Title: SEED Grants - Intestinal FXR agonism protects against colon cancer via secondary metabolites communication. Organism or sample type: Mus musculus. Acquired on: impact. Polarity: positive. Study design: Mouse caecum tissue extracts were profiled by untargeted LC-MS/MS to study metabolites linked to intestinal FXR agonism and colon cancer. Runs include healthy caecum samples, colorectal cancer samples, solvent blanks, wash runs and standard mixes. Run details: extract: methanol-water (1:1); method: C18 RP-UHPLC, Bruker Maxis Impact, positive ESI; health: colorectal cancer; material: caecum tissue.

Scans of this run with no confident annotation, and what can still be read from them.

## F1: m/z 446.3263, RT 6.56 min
strong (>30%): 400.3186 [C26H42NO2+ (CH2O2 lost)] 446.3259 [C27H44NO4+ precursor] 173.0578 401.3212
medium (5-30%): 164.0675 161.0599 [C10H9O2+] 193.0480 [C10H9O4+] 163.0775 189.0917 149.0593 [C9H9O2+] 135.0443 [C8H7O2+] 109.1017 207.0695 139.0371 202.0907 177.0534 [C10H9O3+] 123.0422 189.1255 219.0644 [C12H11O4+] 165.0714 174.0588 204.1034
Annotation?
Composition C27H44NO4+; not identified further. This scan alone may not settle the call.

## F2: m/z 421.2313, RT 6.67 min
strong (>30%): 421.2308 [C18H39NaO7P+ precursor] 221.0532 [C6H15NaO5P+] 321.1423 [C12H27NaO6P+] 146.9796
medium (5-30%): 322.1519 164.9970 203.0401 175.9510 135.0081
weak (<5%): 230.9568 292.8246 252.1318 162.9204 208.9463 259.0857 185.1305 217.0348 340.9781 243.0553 209.0084 397.9662 419.3072
What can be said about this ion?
[M+Na]+ of C18H39O7P; best candidate, uncertain: Tri(butoxyethyl)phosphate, CCCCOCCOP(=O)(OCCOCCCC)OCCOCCCC. Class: Organic phosphoric acids and derivatives.
Ranked candidates for C18H39O7P [M+Na]+: Tri(butoxyethyl)phosphate, CCCCOCCOP(=O)(OCCOCCCC)OCCOCCCC: 63% | other: 37%

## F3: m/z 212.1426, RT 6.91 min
strong (>30%): 120.0797 [C8H10N+ (C7H8 lost)]
medium (5-30%): 170.0943 169.0844 212.1416 [C15H18N+ precursor] 121.0819 148.0322 111.9237 194.0309 140.9534 195.0931 151.0510 166.0687 198.0852
What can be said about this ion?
[M+H]+ of C15H17N; best candidate, uncertain: N-phenyl-4-propan-2-ylaniline, CC(C)c1ccc(Nc2ccccc2)cc1. This scan alone may not settle the call.
Ranked candidates for C15H17N [M+H]+: N-phenyl-4-propan-2-ylaniline, CC(C)c1ccc(Nc2ccccc2)cc1: 51% | other: 49%

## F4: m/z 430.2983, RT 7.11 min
strong (>30%): 324.3240 [C21H42NO+] 325.3278
medium (5-30%): 366.2925 326.3308 367.2964
weak (<5%): 339.2125 271.8150 166.0493 110.1060 394.8557 121.1040 163.9849 96.0869 135.8574 410.3286
Identity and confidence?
Likely formula C23H43NO4S ([M+H]+, ion C23H44NO4S+). Class: Carboxylic acids and derivatives. This scan alone may not settle the call.

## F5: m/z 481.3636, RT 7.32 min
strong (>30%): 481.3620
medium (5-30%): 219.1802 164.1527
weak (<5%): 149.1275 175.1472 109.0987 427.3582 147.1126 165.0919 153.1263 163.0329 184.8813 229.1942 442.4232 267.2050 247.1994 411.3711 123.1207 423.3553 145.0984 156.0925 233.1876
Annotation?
Composition C30H50NaO3+; not identified further. This scan alone may not settle the call.

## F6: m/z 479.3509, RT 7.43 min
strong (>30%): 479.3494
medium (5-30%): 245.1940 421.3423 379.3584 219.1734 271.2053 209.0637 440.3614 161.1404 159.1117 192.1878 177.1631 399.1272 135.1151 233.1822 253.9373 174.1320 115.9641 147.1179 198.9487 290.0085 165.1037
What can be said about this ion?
Best ion formula, uncertain: C30H48NaO3+. This scan alone may not settle the call.

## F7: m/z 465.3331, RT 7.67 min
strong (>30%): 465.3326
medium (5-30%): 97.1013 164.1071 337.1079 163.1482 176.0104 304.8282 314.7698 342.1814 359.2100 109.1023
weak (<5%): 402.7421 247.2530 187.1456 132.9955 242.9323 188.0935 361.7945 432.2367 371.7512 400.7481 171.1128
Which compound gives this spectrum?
Best ion formula, uncertain: C29H46NaO3+. This scan alone may not settle the call.

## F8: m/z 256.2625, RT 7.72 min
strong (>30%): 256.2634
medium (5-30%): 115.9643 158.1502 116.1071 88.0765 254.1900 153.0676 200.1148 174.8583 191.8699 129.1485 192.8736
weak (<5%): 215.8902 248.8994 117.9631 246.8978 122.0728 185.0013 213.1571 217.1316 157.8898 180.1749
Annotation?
Best ion formula, uncertain: C16H34NO+. This scan alone may not settle the call.

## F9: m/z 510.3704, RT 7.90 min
strong (>30%): 369.3499 [C27H45+] 161.1312 [C12H17+] 147.1161 [C11H15+]
medium (5-30%): 142.0259 [C2H9NO4P+] 201.1644 370.3565 95.0851 [C7H11+] 175.1464 [C13H19+] 105.0683 149.1311 [C11H17+] 215.1801 245.2286 287.2732 [C21H35+] 229.1942 [C17H25+] 257.2148 133.1035 273.2593 109.1029 261.2585 123.1174 259.2404 [C19H31+] 135.1294
What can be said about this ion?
[M+H]+ of C29H52NO4P; best candidate, uncertain: CC(C)CCCC(C)C1CCC2C3CC=C4CC(OP(=O)(O)OCCN)CCC4(C)C3CCC12C. Class: Steroids and steroid derivatives.
Ranked candidates for C29H52NO4P [M+H]+: CC(C)CCCC(C)C1CCC2C3CC=C4CC(OP(=O)(O)OCCN)CCC4(C)C3CCC12C: 54% | CC(C)CCCC(C)C1CCC2C3CC=C4CC(NCCOP(=O)(O)O)CCC4(C)C3CCC12C (in silico): 4% | other: 42%

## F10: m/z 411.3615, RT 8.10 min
strong (>30%): 203.1789 [C15H23+] 175.1463 [C13H19+] 135.1161 [C10H15+] 121.1010 [C9H13+] 133.1008 [C10H13+] 189.1628 [C14H21+] 147.1158 [C11H15+] 161.1305 191.1775 149.1309 [C11H17+] 257.2253 [C19H29+] 163.1475 [C12H19+] 229.1930 [C17H25+] 215.1776 [C16H23+] 109.1008 [C8H13+] 201.1634 [C15H21+] 177.1634 [C13H21+] 107.0853 [C8H11+] 95.0867 217.1930 123.1174 243.2090 [C18H27+]
Best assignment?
Likely formula C29H46O ([M+H]+, ion C29H47O+). Class: Prenol lipids.
Ranked candidates for C29H46O [M+H]+: CC1(C)CCC2CCC3(C)C(=CCC4C5(C)CCC(=O)C(C)(C)C5CCC43C)C2C1: 29% | CC1CCC2(C)CCC3(C)C(=CCC4C5(C)CCC(=O)C(C)C5CCC43C)C2C1C: 3% | other: 68%

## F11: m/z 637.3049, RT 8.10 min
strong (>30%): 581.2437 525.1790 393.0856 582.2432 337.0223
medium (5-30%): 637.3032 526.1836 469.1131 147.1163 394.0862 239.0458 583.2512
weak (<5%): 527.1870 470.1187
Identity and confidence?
Best ion formula, uncertain: C33H51O8P2+.

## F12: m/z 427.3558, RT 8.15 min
strong (>30%): 201.1619 [C15H21+] 189.1649 159.1160 [C12H15+] 215.1780 [C16H23+] 187.1468 [C14H19+] 409.3472 175.1476 [C13H19+] 133.0999 [C10H13+] 121.0989 161.1328 163.1486 131.0855 [C10H11+] 203.1796
medium (5-30%): 147.1171 [C11H15+] 119.0861 135.1173 177.1628 [C13H21+] 145.1023 173.1355 229.1954 207.1769 149.1308 [C11H17+]
Best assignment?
Best ion formula, uncertain: C29H47O2+. This scan alone may not settle the call.
Ranked candidates for C29H46O2 [M+H]+: Cholesta-3,5-dien-3-ol acetate, CC(=O)OC1=CC2=CCC3C(CCC4(C)C(C(C)CCCC(C)C)CCC34)C2(C)CC1: 28% | CC(C)=CCCC(C)=CCCC(C)CCCC1(C)CCc2c(C)c(O)c(C)c(C)c2O1: 8% | other: 64%

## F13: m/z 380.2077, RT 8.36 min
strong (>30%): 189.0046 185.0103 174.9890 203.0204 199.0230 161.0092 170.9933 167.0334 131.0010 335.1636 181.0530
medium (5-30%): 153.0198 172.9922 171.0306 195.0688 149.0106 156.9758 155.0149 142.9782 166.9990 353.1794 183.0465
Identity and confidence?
Reads as metal adduct ion.

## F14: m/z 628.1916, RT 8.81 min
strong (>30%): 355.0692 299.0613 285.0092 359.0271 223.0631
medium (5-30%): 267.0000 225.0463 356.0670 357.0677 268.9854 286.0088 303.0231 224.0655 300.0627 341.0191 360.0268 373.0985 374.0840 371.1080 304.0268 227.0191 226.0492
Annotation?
Reads as siloxane background ion.

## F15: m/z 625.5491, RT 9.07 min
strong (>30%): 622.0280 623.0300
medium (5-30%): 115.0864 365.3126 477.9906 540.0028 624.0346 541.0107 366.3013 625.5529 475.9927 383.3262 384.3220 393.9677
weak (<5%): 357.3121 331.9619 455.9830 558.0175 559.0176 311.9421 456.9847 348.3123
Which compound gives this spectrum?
Composition C37H73N2O5+; not identified further. Some main peaks are unassigned, so the spectrum may be mixed.

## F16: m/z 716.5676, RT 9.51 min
strong (>30%): 264.2663 [C18H34N+] 252.2680 [C17H34N+]
medium (5-30%): 282.2757 519.4947 518.4876 536.5122 184.8983 507.4979 272.2524 265.2763 284.8133 168.1067 506.5005 222.9987 303.8284 128.0697 [C6H10NO2+] 699.5633
weak (<5%): 102.0298 245.2201 354.1386 439.0376 309.8908
Identity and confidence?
Probably HexCer 34:1;O3, C40H77NO9, as [M+H]+. This scan alone may not settle the call.

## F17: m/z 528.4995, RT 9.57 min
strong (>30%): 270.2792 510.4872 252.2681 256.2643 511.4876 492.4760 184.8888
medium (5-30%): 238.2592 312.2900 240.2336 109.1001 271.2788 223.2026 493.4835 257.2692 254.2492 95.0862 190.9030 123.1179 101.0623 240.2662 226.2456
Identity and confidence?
Best ion formula, uncertain: C32H66NO4+. This scan alone may not settle the call.

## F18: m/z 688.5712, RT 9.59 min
strong (>30%): 508.5063 [C33H66NO2+] 509.5102
medium (5-30%): 526.5258 284.2942 [C18H38NO+] 266.2841 [C18H36N+] 190.9027 270.2858 490.5001 510.5131 491.4961 242.2475 [C15H32NO+] 252.2691 302.3034 [C18H40NO2+] 527.5143 [C37H67O+] 154.1680 256.2614 [C16H34NO+]
weak (<5%): 267.2866 109.0962 240.2637 274.2656 551.5213 162.9048
Best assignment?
Likely formula C39H77NO8 ([M+H]+, ion C39H78NO8+). This scan alone may not settle the call.

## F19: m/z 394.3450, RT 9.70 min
strong (>30%): 394.3448 [C28H44N+ precursor]
medium (5-30%): 322.2516 [C23H32N+ (C5H12 lost)] 134.0956 [C9H12N+] 323.2571
weak (<5%): 268.1800 253.1561 251.1669 134.1201 106.0637 [C7H8N+] 150.0224 116.0503 225.0815 375.2061 235.1431 324.2574 322.3102 184.9003 228.1503 211.1480 267.1687 154.1164 360.1491
Identity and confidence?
Likely DODPA, CC(C)(C)CC(C)(C)c1ccc(Nc2ccc(C(C)(C)CC(C)(C)C)cc2)cc1 (C28H43N, [M+H]+). Class: Benzene and substituted derivatives. This scan alone may not settle the call.
Ranked candidates for C28H43N [M+H]+: DODPA, CC(C)(C)CC(C)(C)c1ccc(Nc2ccc(C(C)(C)CC(C)(C)C)cc2)cc1: 72% | CCC(C)CC(C)(C)c1ccc(Nc2ccc(C(C)(C)CC(C)(C)C)cc2)cc1: 5% | other: 23%

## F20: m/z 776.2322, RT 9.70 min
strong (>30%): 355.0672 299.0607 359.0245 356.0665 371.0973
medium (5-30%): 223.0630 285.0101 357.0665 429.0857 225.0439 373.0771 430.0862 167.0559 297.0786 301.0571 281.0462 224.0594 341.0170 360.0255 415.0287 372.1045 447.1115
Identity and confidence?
Reads as siloxane background ion.

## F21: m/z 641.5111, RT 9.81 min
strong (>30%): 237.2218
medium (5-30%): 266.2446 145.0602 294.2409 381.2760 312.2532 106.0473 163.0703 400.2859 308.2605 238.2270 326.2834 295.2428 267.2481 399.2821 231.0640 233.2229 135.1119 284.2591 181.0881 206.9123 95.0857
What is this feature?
Best ion formula, uncertain: C36H69N2O7+. This scan alone may not settle the call.

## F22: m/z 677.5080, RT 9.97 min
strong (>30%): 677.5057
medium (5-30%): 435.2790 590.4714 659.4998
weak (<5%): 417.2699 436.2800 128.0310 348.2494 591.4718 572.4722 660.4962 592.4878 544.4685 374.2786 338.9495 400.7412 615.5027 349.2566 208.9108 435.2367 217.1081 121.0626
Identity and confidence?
Likely formula C37H70N2O7 ([M+Na]+, ion C37H70N2NaO7+).
